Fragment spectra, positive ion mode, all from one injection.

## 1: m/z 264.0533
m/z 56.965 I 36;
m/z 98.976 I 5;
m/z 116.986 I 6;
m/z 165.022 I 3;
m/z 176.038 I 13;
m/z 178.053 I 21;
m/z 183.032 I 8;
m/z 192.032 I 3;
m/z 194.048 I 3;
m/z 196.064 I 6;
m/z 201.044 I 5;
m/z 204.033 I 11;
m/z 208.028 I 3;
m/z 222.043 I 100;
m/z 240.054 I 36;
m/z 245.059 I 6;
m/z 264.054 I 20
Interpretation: Reads as calcium adduct ion (CaC11H14NO4+). It comes off at 5.3 min.

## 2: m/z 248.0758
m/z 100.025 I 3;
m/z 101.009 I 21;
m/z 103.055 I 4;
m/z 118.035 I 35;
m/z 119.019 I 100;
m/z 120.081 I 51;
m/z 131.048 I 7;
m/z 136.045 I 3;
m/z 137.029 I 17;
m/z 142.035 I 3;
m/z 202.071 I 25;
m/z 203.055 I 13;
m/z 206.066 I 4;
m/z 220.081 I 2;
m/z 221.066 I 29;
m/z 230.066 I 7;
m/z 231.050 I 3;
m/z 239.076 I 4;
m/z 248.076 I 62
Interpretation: Neutral losses: HCN to 221.066, CH3NO to 203.055, CH2O2 to 202.071. Small ions: 120.081 C8H10N+. Commonly read as 120.081 (phenylalanine immonium), though other structures fit. No formula scored well. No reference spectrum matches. It comes off at 5.3 min.

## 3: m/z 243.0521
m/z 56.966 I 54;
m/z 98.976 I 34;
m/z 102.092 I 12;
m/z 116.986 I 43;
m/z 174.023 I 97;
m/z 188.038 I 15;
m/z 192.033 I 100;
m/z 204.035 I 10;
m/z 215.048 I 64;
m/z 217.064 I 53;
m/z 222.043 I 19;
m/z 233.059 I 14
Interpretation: Composition C11H12KN2O2+; not identified further. Another ion of the same compound would help confirm this. Some main peaks are unassigned, so the spectrum may be mixed. It comes off at 5.3 min.

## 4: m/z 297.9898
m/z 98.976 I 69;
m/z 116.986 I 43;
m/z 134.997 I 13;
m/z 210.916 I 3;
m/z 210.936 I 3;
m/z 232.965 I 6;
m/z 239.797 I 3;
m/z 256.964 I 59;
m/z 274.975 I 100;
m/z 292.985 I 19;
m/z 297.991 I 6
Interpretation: Likely inorganic or metal-containing ion. It comes off at 5.5 min.

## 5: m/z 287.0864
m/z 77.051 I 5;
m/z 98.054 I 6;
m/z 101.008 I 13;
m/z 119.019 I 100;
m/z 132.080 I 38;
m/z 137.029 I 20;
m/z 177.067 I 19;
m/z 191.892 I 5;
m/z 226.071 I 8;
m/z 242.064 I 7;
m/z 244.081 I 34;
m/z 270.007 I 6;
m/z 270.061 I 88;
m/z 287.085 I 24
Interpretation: Neutral losses: NH3 to 270.061, HNCO to 244.081. Small ions: 132.080 C9H10N+. No formula scored well. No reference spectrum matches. It comes off at 5.5 min.

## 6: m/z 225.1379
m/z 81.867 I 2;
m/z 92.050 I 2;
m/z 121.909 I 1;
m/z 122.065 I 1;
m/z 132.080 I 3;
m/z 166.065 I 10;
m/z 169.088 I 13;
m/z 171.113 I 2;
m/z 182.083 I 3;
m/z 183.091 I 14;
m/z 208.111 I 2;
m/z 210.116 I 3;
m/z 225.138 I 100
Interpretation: Ion C15H17N2+, likely [M+H]+ of C15H16N2; structure open. It comes off at 5.5 min.
Assigned peaks: 225.138: C15H17N2+ (precursor); 210.116: C14H14N2+•; 183.091: C12H11N2+ (C3H6 lost); 182.083: C12H10N2+•; 169.088: C12H11N+•; 166.065: C12H8N+ (C3H9N lost); 132.080: C9H10N+ (C6H7N lost); 92.050: C6H6N+

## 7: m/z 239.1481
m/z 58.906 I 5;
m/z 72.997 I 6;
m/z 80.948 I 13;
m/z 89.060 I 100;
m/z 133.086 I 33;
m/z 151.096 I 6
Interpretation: Likely pentaethylene glycol, OCCOCCOCCOCCOCCO or a close isomer (C10H22O6, [M+H]+). Class: Organooxygen compounds. It comes off at 5.6 min.
Ranked candidates for C10H22O6 [M+H]+: pentaethylene glycol, OCCOCCOCCOCCOCCO: 44%; none of these: 56%
Assigned peaks: 151.096: C6H15O4+ (C4H8O2 lost); 133.086: C6H13O3+; 89.060: C4H9O2+

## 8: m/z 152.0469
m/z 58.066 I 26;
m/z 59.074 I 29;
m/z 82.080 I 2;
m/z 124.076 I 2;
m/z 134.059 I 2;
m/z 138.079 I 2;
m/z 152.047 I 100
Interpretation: Small ions: 58.066 C3H8N+. Ranked ion formulas (unconfirmed): C4H11NO3P+ 0.14. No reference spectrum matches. It comes off at 5.6 min.

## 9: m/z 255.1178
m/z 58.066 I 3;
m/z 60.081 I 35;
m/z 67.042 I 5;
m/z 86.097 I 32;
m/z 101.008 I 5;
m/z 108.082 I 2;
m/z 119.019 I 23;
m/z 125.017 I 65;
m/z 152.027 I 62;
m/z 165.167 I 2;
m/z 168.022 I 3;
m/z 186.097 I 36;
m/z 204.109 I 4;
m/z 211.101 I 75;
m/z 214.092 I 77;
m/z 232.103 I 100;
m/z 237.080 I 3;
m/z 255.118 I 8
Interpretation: Small ions: 86.097 C5H12N+, 60.081 C3H10N+. Commonly read as 86.097 (leucine or isoleucine immonium), though other structures fit. No formula scored well. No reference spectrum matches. It comes off at 5.7 min.

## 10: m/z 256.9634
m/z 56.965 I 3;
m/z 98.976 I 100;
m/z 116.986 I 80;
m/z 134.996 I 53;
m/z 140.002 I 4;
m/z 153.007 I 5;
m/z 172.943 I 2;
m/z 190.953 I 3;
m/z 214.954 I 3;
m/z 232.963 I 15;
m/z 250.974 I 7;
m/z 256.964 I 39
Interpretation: Likely inorganic or metal-containing ion. It comes off at 5.8 min.

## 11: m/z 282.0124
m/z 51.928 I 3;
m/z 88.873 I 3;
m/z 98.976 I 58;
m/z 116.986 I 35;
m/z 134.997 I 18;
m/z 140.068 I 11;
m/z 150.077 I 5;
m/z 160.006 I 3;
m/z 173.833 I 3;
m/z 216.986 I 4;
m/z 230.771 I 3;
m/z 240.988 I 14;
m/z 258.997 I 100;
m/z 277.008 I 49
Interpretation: Reads as calcium adduct ion (CaC6H12NO9+). It comes off at 6.0 min.

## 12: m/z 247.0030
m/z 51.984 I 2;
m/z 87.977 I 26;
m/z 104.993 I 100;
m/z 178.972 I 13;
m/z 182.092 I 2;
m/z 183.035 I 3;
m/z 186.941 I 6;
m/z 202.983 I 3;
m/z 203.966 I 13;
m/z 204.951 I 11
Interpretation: Likely inorganic or metal-containing ion. It comes off at 6.1 min.

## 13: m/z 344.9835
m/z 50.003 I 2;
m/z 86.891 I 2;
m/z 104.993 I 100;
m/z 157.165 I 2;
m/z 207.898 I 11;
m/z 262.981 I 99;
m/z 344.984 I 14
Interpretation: Ranked ion formulas (unconfirmed): C11H9N2O7S2+ 0.48. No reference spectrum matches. It comes off at 6.2 min.

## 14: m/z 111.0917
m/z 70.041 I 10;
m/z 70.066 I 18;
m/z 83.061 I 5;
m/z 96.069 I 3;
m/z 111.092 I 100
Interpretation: Ion formula probably C6H11N2+. It comes off at 6.2 min.
Assigned peaks: 111.092: C6H11N2+ (precursor); 83.061: C4H7N2+ (C2H4 lost); 70.066: C4H8N+ (C2H3N lost)

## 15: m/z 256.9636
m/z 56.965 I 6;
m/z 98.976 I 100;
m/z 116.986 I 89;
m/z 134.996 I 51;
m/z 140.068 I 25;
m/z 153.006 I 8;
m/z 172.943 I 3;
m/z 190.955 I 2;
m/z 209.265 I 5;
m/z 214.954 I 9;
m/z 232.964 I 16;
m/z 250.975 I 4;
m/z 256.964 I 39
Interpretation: Likely inorganic or metal-containing ion. It comes off at 6.2 min.

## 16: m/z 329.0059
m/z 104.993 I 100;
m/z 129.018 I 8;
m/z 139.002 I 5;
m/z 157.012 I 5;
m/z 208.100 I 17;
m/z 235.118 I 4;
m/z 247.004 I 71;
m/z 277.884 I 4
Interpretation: Ranked ion formulas (unconfirmed): C11H9N2O8S+ 0.46. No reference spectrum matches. It comes off at 6.4 min.

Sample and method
Source: Homo sapiens
Acquired on: Q-Exactive HF
Study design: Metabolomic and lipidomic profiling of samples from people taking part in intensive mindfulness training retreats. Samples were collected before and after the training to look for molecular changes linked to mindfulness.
This injection: time: after training; treatment: after mindfulness training
Project: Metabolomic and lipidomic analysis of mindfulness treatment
